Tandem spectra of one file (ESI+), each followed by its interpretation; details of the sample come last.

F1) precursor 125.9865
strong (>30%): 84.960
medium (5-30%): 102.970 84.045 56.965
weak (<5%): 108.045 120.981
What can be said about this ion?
Likely calcium adduct ion: CaC3H4NO2+. Eluted at 4.3 min.

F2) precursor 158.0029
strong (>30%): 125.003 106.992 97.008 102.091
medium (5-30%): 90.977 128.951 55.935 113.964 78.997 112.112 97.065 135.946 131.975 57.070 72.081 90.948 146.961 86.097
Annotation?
Not annotated. Eluted at 4.3 min.

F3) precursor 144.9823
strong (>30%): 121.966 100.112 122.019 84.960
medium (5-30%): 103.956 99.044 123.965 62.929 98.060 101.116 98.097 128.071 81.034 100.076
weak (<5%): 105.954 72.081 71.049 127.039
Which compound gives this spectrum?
Reads as inorganic or metal-containing ion. This scan alone may not settle the call. Eluted at 4.3 min.

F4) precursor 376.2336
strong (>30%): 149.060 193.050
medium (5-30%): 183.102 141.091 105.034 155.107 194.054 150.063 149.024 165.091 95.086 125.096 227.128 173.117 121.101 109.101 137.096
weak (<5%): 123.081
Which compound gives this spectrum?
By mass alone: 165.091 C10H13O2+, 155.107 C9H15O2+, 141.091 C8H13O2+, 125.096 C8H13O+, 95.086 C7H11+. Eluted at 4.3 min.

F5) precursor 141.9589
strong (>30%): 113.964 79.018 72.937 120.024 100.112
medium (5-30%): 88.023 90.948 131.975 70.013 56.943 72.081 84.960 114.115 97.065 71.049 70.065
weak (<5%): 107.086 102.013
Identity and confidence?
Likely iron adduct ion: FeC3H4NO2+. Eluted at 4.3 min.

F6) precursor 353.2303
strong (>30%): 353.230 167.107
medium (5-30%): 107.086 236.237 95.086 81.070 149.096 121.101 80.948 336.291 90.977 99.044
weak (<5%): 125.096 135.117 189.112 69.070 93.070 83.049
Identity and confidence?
Ion formula probably C18H34NaO5+. This scan alone may not settle the call. Eluted at 4.3 min.

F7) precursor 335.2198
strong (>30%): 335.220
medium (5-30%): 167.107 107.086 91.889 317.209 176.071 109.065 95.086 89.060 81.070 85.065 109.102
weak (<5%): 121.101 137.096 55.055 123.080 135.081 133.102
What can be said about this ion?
Mass differences fit H2O to 317.209. Ion formula probably C18H32NaO4+. This scan alone may not settle the call. Eluted at 4.3 min.
Ranked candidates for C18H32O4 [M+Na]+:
- CCCCCC1OC1CC1OC1CCCCCCCC(=O)O: 12%
- none of these: 88%

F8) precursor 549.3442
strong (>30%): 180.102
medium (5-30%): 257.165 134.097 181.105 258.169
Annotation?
By mass alone: 134.097 C9H12N+. Formula candidates: C32H45N4O4+ 0.10. Eluted at 4.3 min.

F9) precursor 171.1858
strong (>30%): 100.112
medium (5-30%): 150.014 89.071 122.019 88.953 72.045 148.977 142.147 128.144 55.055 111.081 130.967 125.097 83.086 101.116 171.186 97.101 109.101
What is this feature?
C10H23N2+; most likely C10H22N2 as [M+H]+. No structure assigned. Eluted at 4.4 min.

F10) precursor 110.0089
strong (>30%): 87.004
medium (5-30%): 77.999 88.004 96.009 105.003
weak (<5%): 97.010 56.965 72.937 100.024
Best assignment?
Likely magnesium adduct ion: MgC3H4NO2+. Eluted at 4.4 min.

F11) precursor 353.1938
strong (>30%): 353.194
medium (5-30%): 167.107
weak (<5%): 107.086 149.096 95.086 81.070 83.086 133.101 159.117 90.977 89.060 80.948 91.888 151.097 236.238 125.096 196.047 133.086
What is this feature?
C17H30NaO6+; most likely C17H30O6 as [M+Na]+. No structure assigned. Likely class: Fatty Acyls. This ion alone may not settle the call. Eluted at 4.4 min.

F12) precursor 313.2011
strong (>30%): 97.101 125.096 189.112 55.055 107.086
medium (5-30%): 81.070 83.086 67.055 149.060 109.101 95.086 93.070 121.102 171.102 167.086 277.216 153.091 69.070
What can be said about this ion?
Fragments: 189.112 C9H17O4+, 125.096 C8H13O+, 97.101 C7H13+, 55.055 C4H7+. Ion formula probably C17H29O5+. Eluted at 4.4 min.

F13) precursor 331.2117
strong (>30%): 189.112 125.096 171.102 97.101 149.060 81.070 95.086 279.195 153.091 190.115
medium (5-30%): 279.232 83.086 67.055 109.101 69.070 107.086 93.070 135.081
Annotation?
C17H31O6+; most likely C17H30O6 as [M+H]+. No structure assigned. Eluted at 4.4 min.
Ranked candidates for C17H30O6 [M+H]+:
- O=C(O)CCCCCCCOC(=O)CCCCCCCC(=O)O (in silico): 10%
- none of these: 90%

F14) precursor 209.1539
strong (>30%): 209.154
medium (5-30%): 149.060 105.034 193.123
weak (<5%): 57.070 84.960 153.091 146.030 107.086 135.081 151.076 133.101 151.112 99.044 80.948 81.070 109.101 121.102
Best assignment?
Mass differences fit C4H8 to 153.091. Ion formula probably C13H21O2+. Eluted at 4.5 min.

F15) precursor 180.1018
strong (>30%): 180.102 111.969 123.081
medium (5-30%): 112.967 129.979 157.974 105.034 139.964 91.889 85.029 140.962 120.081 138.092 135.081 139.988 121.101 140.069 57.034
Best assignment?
Mass differences fit C2H2O to 138.092, CH3NO to 135.081, C2H4O2 to 120.081. Fragments: 138.092 C8H12NO+, 135.081 C9H11O+, 123.081 C8H11O+, 120.081 C8H10N+, 105.034 C7H5O+, 85.029 C4H5O2+. Ion formula probably C10H14NO2+. Eluted at 4.5 min.

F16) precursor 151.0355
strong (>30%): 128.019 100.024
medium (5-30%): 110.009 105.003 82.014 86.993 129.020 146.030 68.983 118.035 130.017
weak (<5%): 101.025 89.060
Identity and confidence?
Likely magnesium adduct ion: MgC5H7N2O2+. Eluted at 4.5 min.

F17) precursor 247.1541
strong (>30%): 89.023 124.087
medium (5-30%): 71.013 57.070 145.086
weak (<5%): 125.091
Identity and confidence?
Peaks explained: 145.086 C7H13O3+, 89.023 C3H5O3+, 71.013 C3H3O2+, 57.070 C4H9+. Tentatively dibutyl (s)-malate, CCCCOC(=O)CC(O)C(=O)OCCCC (C12H22O5, [M+H]+). Likely class: Hydroxy acids and derivatives. Eluted at 4.5 min.
Ranked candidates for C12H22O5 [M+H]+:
- dibutyl (s)-malate, CCCCOC(=O)CC(O)C(=O)OCCCC: 67%
- none of these: 33%

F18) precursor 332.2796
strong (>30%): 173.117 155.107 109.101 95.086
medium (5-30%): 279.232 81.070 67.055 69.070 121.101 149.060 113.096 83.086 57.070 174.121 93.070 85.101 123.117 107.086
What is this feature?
Fragment formulas: 173.117 C9H17O3+, 155.107 C9H15O2+, 109.101 C8H13+. C18H38NO4+; most likely C18H34O4 as [M+NH4]+. No structure assigned. Eluted at 4.5 min.

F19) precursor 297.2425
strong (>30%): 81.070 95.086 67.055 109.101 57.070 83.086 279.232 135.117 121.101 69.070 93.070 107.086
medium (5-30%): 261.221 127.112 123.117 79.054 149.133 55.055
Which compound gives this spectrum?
Mass differences fit H2O to 279.232, 2 H2O to 261.221. Fragments: 95.086 C7H11+, 81.070 C6H9+, 67.055 C5H7+. Tentatively the lipid FA 18:1;O2 (C18H34O4, [M+H-H2O]+). Eluted at 4.5 min.

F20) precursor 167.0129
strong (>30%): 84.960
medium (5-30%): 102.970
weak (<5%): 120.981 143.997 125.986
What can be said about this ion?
Reads as inorganic or metal-containing ion. Eluted at 4.5 min.

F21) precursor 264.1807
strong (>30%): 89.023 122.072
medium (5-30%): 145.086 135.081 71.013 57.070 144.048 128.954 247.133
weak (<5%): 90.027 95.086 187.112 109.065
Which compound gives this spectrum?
Tentatively dibutyl (s)-malate, CCCCOC(=O)CC(O)C(=O)OCCCC (C12H22O5, [M+NH4]+). Eluted at 4.5 min.
Ranked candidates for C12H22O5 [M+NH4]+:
- dibutyl (s)-malate, CCCCOC(=O)CC(O)C(=O)OCCCC: 70%
- none of these: 30%

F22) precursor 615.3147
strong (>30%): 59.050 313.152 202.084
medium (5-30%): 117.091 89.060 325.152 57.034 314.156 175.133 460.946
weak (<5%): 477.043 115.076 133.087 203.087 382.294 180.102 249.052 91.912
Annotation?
Tentatively Urobilinogen, CCC1=C(C)C(Cc2[nH]c(Cc3[nH]c(CC4NC(=O)C(C)=C4CC)c(C)c3CCC(=O)O)c(CCC(=O)O)c2C)NC1=O (C33H44N4O6, [M+Na]+). This scan alone may not settle the call. Eluted at 4.5 min.
Ranked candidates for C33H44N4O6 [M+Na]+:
- Urobilinogen, CCC1=C(C)C(Cc2[nH]c(Cc3[nH]c(CC4NC(=O)C(C)=C4CC)c(C)c3CCC(=O)O)c(CCC(=O)O)c2C)NC1=O: 67%
- CCC1=C(C)C(Cc2[nH]c(Cc3[nH]c(CC4NC(=O)C(CC)=C4C)c(C)c3CCC(=O)O)c(CCC(=O)O)c2C)NC1=O: 6%
- none of these: 27%

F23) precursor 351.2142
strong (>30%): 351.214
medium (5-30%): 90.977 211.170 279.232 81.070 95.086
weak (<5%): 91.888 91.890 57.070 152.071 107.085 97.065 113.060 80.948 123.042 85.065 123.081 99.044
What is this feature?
C18H32NaO5+; most likely C18H32O5 as [M+Na]+. No structure assigned. This scan alone may not settle the call. Eluted at 4.5 min.

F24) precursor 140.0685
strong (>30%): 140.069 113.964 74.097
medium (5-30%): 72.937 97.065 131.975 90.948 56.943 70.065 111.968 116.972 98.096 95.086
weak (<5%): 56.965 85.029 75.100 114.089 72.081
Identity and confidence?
By mass alone: 70.065 C4H8N+. Eluted at 4.6 min.

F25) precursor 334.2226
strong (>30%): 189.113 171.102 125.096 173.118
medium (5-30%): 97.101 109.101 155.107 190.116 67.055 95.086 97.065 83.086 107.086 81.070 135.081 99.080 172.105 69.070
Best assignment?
C16H32NO6+; most likely C16H28O6 as [M+NH4]+. No structure assigned. Eluted at 4.6 min.
Ranked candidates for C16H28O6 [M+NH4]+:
- 9-(hexanoyloxymethoxy)-9-oxononanoic acid, CCCCCC(=O)OCOC(=O)CCCCCCCC(=O)O: 29%
- none of these: 71%

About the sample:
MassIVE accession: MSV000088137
